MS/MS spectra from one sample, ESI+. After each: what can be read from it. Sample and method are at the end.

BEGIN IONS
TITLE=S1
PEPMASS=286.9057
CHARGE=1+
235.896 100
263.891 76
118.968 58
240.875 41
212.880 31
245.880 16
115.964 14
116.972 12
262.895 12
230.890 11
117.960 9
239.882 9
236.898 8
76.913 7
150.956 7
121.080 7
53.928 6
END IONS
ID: Reads as inorganic or metal-containing ion. Estimated probability 0.80. Eluted at 7.2 min.

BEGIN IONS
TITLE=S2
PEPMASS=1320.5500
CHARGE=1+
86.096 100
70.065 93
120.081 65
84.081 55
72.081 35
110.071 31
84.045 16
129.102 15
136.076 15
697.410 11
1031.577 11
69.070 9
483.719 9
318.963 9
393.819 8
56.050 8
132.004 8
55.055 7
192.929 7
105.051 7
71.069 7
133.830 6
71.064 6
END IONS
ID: By mass alone: 136.076 C8H10NO+, 129.102 C6H13N2O+, 120.081 C8H10N+, 110.071 C5H8N3+, 86.096 C5H12N+, 84.081 C5H10N+, 84.045 C4H6NO+, 72.081 C4H10N+, 70.065 C4H8N+, 69.070 C5H9+, 56.050 C3H6N+, 55.055 C4H7+. Possible markers: 136.076 (tyrosine immonium), 120.081 (phenylalanine immonium), 110.071 (histidine immonium). Formula: undetermined. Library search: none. Eluted at 4.9 min.

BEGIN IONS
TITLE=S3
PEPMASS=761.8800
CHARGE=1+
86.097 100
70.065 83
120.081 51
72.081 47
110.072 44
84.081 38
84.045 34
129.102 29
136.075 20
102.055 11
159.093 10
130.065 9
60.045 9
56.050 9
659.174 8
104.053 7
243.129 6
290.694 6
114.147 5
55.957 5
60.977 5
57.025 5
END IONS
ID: By mass alone: 130.065 C9H8N+, 129.102 C6H13N2O+, 120.081 C8H10N+, 110.072 C5H8N3+, 102.055 C4H8NO2+, 86.097 C5H12N+, 84.081 C5H10N+, 84.045 C4H6NO+, 72.081 C4H10N+, 70.065 C4H8N+, 60.045 C2H6NO+, 56.050 C3H6N+. Possible markers: 120.081 (phenylalanine immonium), 110.072 (histidine immonium), 86.097 (leucine or isoleucine immonium). Formula: undetermined. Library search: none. Eluted at 4.9 min.

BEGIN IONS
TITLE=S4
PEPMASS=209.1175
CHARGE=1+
135.081 100 C9H11O+
107.049 15 C7H7O+
209.118 12 C12H17O3+ (precursor)
84.960 6
136.084 5
END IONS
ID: C12H17O3+; most likely C12H16O3 as [M+H]+. No structure assigned. This scan alone may not settle the call. Estimated probability 0.79. Eluted at 4.0 min.

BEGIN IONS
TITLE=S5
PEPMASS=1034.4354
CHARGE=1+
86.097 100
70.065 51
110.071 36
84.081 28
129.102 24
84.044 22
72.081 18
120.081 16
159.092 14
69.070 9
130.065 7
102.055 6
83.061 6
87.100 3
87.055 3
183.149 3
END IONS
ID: By mass alone: 159.092 C10H11N2+, 130.065 C9H8N+, 129.102 C6H13N2O+, 120.081 C8H10N+, 110.071 C5H8N3+, 102.055 C4H8NO2+, 86.097 C5H12N+, 84.081 C5H10N+, 84.044 C4H6NO+, 83.061 C4H7N2+, 72.081 C4H10N+, 70.065 C4H8N+, 69.070 C5H9+. Possible markers: 120.081 (phenylalanine immonium), 110.071 (histidine immonium), 86.097 (leucine or isoleucine immonium). Formula: undetermined. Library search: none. Eluted at 5.2 min.

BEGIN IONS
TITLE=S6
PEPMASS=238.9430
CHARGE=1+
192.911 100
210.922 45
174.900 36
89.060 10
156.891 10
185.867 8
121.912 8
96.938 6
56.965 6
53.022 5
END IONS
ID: Reads as inorganic or metal-containing ion. Estimated probability 0.80. Eluted at 7.1 min.

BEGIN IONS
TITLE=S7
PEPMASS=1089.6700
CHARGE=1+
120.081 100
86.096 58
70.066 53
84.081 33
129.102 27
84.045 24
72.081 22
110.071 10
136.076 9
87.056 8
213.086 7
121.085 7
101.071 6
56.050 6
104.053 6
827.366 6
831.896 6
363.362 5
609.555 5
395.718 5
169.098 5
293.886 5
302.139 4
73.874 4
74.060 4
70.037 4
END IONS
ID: By mass alone: 136.076 C8H10NO+, 129.102 C6H13N2O+, 120.081 C8H10N+, 110.071 C5H8N3+, 101.071 C4H9N2O+, 87.056 C3H7N2O+, 86.096 C5H12N+, 84.081 C5H10N+, 84.045 C4H6NO+, 72.081 C4H10N+, 70.066 C4H8N+, 56.050 C3H6N+. Possible markers: 120.081 (phenylalanine immonium), 86.096 (leucine or isoleucine immonium), 84.081 (lysine or pipecolate immonium). Formula: undetermined. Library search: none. Eluted at 5.0 min.

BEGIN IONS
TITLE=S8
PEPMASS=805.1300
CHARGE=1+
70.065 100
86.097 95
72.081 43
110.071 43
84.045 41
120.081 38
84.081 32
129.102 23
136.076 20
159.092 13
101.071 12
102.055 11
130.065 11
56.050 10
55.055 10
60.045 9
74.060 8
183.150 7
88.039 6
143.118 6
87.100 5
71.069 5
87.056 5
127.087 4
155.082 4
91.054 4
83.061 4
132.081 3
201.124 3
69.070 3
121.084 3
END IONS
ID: By mass alone: 159.092 C10H11N2+, 143.118 C7H15N2O+, 136.076 C8H10NO+, 130.065 C9H8N+, 129.102 C6H13N2O+, 120.081 C8H10N+, 110.071 C5H8N3+, 102.055 C4H8NO2+, 101.071 C4H9N2O+, 88.039 C3H6NO2+, 86.097 C5H12N+, 84.081 C5H10N+, 84.045 C4H6NO+, 74.060 C3H8NO+, 72.081 C4H10N+, 70.065 C4H8N+, 60.045 C2H6NO+, 56.050 C3H6N+, 55.055 C4H7+. Possible markers: 136.076 (tyrosine immonium), 120.081 (phenylalanine immonium), 110.071 (histidine immonium). Formula: undetermined. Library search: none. Eluted at 4.7 min.

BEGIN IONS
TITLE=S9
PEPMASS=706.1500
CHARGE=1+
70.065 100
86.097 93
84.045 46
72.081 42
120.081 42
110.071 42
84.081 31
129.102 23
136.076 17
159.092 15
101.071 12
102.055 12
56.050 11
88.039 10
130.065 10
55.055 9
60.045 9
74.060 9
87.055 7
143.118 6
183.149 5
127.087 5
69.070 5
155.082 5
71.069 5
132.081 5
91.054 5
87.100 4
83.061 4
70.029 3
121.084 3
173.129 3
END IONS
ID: By mass alone: 159.092 C10H11N2+, 143.118 C7H15N2O+, 136.076 C8H10NO+, 130.065 C9H8N+, 129.102 C6H13N2O+, 127.087 C6H11N2O+, 120.081 C8H10N+, 110.071 C5H8N3+, 102.055 C4H8NO2+, 101.071 C4H9N2O+, 88.039 C3H6NO2+, 87.055 C3H7N2O+, 86.097 C5H12N+, 84.081 C5H10N+, 84.045 C4H6NO+, 74.060 C3H8NO+, 72.081 C4H10N+, 70.065 C4H8N+, 60.045 C2H6NO+, 56.050 C3H6N+, 55.055 C4H7+. Possible markers: 159.092 (tryptophan immonium), 136.076 (tyrosine immonium), 120.081 (phenylalanine immonium). Formula: undetermined. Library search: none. Eluted at 4.6 min.

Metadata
Source: Mus musculus
Mass spectrometer: Q Exactive
Preparation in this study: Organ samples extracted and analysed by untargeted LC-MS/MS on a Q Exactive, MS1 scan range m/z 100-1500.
Sex: female
Material: blood
Project: ABX 3D Mouse Plates 22-28
